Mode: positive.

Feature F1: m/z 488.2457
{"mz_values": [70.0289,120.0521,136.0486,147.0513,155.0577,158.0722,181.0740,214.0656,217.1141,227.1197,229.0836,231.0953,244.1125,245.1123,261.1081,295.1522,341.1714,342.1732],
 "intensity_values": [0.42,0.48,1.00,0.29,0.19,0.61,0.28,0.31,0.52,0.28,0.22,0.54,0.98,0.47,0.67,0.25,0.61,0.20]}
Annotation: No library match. No formula scored well. By mass alone: 70.0289 C3H4NO+. Retention time: 1.8 min.

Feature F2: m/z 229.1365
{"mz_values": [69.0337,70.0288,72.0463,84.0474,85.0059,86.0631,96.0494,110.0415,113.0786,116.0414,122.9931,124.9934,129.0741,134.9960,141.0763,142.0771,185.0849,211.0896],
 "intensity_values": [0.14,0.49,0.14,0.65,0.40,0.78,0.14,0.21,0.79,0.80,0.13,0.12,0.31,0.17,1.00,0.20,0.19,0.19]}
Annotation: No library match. No formula scored well. By mass alone: 70.0288 C3H4NO+, 69.0337 C4H5O+. Retention time: 0.8 min.

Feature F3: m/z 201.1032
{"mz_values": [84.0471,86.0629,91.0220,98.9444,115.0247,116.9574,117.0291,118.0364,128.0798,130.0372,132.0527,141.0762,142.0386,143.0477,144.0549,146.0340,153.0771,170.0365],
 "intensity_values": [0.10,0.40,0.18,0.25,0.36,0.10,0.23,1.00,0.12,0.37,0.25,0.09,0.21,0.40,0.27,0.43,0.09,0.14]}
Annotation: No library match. No formula scored well. Retention time: 0.6 min.

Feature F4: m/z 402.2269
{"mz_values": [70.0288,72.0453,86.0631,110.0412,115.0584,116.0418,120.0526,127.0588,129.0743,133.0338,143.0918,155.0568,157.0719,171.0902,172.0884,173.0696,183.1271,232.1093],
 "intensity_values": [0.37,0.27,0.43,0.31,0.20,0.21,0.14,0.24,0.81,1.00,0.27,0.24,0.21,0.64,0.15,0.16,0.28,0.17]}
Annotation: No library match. No formula scored well. By mass alone: 70.0288 C3H4NO+. Retention time: 1.1 min.

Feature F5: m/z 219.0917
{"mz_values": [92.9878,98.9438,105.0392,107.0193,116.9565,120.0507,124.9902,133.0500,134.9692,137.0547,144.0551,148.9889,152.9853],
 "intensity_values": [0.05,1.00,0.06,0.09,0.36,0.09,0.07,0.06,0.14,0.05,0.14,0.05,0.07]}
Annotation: Likely inorganic or metal-containing ion. (p = 0.80). Retention time: 1.7 min.

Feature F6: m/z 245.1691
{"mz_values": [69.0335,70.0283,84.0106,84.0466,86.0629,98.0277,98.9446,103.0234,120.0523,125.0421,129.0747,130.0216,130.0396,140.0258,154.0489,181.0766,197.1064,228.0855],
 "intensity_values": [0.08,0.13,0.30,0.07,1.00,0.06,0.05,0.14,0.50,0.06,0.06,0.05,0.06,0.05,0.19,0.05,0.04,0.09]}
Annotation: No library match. No formula scored well. By mass alone: 70.0283 C3H4NO+, 69.0335 C4H5O+. Retention time: 2.2 min.

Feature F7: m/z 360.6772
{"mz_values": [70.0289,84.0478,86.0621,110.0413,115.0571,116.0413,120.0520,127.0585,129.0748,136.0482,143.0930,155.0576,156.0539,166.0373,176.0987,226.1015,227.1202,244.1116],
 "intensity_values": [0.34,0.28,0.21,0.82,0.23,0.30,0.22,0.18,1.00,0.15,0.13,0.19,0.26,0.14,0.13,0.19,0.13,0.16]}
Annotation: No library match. No formula scored well. By mass alone: 143.0930 C5H11N4O+, 70.0289 C3H4NO+. Retention time: 2.1 min.

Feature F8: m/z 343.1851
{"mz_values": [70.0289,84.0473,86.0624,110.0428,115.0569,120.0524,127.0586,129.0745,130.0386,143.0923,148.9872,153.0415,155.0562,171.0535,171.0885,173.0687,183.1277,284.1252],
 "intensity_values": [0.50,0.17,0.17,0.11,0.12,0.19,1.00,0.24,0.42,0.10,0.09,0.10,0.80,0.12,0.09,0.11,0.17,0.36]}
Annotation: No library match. No formula scored well. By mass alone: 143.0923 C5H11N4O+, 70.0289 C3H4NO+. Retention time: 1.0 min.

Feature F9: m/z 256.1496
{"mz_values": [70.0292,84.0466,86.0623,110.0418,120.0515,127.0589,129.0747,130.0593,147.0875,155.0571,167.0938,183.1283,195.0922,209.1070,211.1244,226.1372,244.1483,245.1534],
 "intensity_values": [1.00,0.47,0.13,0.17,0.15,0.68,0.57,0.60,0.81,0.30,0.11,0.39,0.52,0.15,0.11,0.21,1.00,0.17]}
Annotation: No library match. No formula scored well. By mass alone: 70.0292 C3H4NO+. Retention time: 0.9 min.

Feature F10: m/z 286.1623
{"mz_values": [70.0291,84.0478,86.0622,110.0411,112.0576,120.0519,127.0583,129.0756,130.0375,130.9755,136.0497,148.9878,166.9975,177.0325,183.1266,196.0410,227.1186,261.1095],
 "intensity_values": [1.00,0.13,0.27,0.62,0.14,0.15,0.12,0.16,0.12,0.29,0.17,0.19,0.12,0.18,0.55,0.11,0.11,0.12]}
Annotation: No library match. No formula scored well. By mass alone: 70.0291 C3H4NO+. Retention time: 1.3 min.

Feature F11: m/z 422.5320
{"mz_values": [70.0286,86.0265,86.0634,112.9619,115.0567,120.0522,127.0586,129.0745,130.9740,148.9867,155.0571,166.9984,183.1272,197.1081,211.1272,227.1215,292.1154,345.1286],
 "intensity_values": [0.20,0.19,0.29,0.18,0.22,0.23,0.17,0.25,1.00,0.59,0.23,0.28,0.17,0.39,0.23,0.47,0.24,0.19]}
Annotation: Likely inorganic or metal-containing ion. This scan alone may not settle the call. (p = 0.78). Retention time: 2.0 min.

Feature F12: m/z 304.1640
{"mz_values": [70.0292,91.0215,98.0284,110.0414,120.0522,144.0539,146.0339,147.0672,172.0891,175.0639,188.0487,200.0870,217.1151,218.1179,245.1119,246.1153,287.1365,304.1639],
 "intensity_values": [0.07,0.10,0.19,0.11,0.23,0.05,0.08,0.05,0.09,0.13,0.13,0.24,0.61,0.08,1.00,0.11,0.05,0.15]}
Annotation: Reads as magnesium adduct ion (MgC14H29O3Cl+). (p = 0.91). Retention time: 0.8 min.

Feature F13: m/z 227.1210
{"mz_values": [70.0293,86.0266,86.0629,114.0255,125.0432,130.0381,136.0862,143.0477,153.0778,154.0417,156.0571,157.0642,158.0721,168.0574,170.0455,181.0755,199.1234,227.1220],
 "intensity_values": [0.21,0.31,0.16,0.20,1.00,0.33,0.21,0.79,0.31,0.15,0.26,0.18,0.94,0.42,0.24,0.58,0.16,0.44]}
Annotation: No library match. No formula scored well. By mass alone: 70.0293 C3H4NO+. Retention time: 1.8 min.

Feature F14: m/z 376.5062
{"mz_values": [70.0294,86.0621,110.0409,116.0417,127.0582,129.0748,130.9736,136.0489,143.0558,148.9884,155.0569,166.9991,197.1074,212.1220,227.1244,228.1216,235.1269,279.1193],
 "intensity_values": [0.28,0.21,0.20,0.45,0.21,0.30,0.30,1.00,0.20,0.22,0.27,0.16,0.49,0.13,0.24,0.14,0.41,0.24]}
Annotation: Likely inorganic or metal-containing ion. This scan alone may not settle the call. (p = 0.68). Retention time: 1.9 min.

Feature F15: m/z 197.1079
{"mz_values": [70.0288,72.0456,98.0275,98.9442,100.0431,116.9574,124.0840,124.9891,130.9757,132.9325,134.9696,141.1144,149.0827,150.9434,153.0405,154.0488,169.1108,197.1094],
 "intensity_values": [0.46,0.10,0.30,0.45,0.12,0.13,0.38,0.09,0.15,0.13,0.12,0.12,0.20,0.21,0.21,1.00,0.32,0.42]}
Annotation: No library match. No formula scored well. Retention time: 2.1 min.

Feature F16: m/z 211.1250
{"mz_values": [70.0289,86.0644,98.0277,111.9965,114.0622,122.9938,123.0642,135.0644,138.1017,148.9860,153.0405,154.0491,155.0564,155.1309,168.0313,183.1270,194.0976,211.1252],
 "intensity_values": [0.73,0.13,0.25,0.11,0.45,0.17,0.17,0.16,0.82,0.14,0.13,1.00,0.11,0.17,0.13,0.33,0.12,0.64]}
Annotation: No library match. No formula scored well. Neutral losses: NH3 to 194.0976. Retention time: 1.1 min.

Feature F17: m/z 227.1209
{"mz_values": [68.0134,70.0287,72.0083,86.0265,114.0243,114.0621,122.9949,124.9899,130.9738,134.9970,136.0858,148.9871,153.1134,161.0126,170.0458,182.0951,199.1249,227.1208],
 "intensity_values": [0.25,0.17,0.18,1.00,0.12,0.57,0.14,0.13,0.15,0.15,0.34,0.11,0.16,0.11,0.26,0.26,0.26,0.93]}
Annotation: The ion at 114.0621 would be the monomer if this is a proton-bound dimer. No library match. No formula scored well. Neutral losses: CO to 199.1249. By mass alone: 153.1134 C7H13N4+, 70.0287 C3H4NO+, 68.0134 C3H2NO+. Retention time: 1.3 min.

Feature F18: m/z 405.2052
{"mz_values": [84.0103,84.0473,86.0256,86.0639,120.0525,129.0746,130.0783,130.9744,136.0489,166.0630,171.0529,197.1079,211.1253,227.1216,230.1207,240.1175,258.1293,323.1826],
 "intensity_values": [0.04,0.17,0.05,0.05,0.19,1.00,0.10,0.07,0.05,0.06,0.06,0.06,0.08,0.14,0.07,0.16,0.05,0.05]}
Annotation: Reads as magnesium adduct ion (MgC14H34N2O8Na+). (p = 0.58). Retention time: 1.9 min.

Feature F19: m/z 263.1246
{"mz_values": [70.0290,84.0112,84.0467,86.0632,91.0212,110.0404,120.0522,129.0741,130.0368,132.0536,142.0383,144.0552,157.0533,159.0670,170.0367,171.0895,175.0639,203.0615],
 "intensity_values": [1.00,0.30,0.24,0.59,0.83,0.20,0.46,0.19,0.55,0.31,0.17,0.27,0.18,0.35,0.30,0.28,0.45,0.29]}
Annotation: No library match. No formula scored well. By mass alone: 159.0670 C8H7N4+, 144.0552 C8H6N3+, 70.0290 C3H4NO+. Retention time: 1.0 min.

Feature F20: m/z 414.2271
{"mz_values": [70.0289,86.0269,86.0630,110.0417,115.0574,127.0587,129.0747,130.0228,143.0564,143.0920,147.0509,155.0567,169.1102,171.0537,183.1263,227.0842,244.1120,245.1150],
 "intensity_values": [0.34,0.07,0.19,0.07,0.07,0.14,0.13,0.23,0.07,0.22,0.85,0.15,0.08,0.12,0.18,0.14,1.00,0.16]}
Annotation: Reads as magnesium adduct ion (MgC18H36N3O4S+). (p = 0.63). Retention time: 1.2 min.

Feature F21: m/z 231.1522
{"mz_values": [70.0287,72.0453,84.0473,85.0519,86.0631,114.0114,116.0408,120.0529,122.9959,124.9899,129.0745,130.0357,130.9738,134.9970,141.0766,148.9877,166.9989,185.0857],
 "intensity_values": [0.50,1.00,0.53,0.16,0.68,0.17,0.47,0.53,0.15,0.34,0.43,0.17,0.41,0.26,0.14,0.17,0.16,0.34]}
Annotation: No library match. No formula scored well. By mass alone: 70.0287 C3H4NO+. Retention time: 1.0 min.

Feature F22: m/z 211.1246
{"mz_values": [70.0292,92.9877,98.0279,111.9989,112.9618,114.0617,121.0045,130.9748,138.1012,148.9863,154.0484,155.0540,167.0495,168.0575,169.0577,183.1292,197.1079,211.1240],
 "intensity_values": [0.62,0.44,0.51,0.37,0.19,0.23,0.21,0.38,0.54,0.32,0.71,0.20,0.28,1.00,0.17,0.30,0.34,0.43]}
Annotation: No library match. No formula scored well. Neutral losses: CO to 183.1292. Retention time: 1.7 min.

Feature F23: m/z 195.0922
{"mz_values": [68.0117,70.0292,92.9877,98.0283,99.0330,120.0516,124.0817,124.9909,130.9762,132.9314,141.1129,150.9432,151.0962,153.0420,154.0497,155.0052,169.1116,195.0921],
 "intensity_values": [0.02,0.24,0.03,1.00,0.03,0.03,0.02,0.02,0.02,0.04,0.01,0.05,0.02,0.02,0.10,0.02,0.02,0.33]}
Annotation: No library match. No formula scored well. Retention time: 0.9 min.

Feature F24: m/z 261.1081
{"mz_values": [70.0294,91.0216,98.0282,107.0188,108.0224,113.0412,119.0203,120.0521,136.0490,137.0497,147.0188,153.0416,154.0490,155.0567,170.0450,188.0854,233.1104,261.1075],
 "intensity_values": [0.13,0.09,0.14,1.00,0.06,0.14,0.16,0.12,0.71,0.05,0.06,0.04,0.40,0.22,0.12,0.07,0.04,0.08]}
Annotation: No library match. No formula scored well. Neutral losses: C3H9NO2 to 170.0450. By mass alone: 170.0450 C7H8NO4+. Retention time: 1.5 min.

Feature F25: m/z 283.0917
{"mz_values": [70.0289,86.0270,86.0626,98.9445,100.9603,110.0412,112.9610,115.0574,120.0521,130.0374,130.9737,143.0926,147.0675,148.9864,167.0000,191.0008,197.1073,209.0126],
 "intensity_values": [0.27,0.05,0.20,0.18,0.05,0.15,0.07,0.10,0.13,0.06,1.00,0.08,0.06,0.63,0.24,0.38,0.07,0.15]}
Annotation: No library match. No formula scored well. By mass alone: 143.0926 C5H11N4O+, 70.0289 C3H4NO+. Retention time: 1.5 min.

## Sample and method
Study organism: Skin microbe isolates
Instrument: impact HD
Preparation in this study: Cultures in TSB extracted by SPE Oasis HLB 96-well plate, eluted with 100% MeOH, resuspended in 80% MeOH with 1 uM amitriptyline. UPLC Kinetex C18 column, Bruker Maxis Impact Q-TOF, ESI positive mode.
Setting: human skin isolate
Medium: TSB
Extract: SPE HLB, 100% MeOH elution
Material: culture extract of skin isolate
Data set: Human Skin Microbiome Isolates
